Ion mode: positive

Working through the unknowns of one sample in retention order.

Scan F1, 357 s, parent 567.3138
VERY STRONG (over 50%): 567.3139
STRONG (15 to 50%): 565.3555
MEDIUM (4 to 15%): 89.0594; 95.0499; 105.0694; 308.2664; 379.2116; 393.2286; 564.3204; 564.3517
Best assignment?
Composition C28H48NaO10+; not identified further. This ion alone may not settle the call.

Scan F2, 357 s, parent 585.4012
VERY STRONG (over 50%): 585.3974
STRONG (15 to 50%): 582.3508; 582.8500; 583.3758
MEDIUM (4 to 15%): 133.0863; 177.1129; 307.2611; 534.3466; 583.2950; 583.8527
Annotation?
Small ions: 133.0863 C6H13O3+.

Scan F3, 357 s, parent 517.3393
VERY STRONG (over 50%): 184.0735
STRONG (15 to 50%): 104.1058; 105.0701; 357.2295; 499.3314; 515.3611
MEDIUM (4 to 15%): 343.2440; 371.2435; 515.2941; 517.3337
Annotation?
Fragments: 184.0735 C5H15NO4P+, 105.0701 C8H9+. Best ion formula, uncertain: C26H50N2O6P+. Estimated probability 0.90.

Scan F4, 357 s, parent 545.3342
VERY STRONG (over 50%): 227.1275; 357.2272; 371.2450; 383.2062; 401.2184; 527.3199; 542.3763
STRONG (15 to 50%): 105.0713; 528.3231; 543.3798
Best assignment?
Best ion formula, uncertain: C28H49O10+. A better scan would help confirm this.

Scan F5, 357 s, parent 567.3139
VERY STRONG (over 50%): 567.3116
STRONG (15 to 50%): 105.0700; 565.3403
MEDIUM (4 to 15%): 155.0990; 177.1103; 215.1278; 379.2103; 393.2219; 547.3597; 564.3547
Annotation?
Composition C28H48NaO10+; not identified further. This ion alone may not settle the call.

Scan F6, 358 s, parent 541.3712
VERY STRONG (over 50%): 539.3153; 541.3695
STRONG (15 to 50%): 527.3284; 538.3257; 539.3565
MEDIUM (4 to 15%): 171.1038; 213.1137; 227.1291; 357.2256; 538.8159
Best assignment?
No annotation.

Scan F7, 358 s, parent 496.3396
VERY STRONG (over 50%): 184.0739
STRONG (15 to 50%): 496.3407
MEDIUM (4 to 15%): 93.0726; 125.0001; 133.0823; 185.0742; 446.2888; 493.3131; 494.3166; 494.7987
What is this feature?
Composition C24H51NO7P+; not identified further. A better scan would help confirm this. Estimated probability 0.97.

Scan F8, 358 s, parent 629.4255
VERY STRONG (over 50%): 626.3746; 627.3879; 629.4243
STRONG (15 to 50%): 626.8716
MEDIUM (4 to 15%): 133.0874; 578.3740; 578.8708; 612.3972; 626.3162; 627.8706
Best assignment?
Mass differences fit NH3 to 612.3972.

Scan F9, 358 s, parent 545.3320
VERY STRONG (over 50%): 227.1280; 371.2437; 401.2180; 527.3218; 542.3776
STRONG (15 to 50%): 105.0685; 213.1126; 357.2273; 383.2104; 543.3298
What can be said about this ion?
Mass differences fit H2O to 527.3218. Fragment formulas: 527.3218 C28H47O9+, 371.2437 C20H35O6+, 227.1280 C12H19O4+. Best ion formula, uncertain: C28H49O10+.

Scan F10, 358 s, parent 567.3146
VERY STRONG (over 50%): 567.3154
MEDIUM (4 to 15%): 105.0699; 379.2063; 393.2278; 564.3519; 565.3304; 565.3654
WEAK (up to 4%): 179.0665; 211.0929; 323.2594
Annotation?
Composition C28H48NaO10+; not identified further. This ion alone may not settle the call.

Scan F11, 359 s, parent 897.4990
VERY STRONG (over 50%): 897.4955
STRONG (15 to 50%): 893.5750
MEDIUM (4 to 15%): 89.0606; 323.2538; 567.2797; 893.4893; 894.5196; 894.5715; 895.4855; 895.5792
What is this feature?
Best ion formula, uncertain: C48H74NaO14+. A better scan would help confirm this.

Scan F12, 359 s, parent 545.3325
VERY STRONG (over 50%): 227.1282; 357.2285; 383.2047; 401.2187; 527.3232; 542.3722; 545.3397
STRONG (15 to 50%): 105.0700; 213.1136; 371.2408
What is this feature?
Small ions: 105.0700 C8H9+.

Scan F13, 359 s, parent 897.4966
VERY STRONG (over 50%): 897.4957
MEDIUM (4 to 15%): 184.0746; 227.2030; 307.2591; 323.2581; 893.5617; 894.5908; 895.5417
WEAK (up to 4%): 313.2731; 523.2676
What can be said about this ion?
Not annotated.

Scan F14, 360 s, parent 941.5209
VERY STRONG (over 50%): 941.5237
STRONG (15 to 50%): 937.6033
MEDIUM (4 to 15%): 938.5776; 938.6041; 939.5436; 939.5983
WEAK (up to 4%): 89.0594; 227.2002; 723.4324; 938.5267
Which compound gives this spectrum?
Assigned ions: 723.4324 C39H63O12+, 227.2002 C14H27O2+, 89.0594 C4H9O2+. Best ion formula, uncertain: C47H77N2O17+.

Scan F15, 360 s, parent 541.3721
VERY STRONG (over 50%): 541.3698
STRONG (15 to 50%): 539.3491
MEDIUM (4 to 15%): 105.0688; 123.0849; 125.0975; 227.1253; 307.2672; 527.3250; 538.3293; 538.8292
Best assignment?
Unknown.
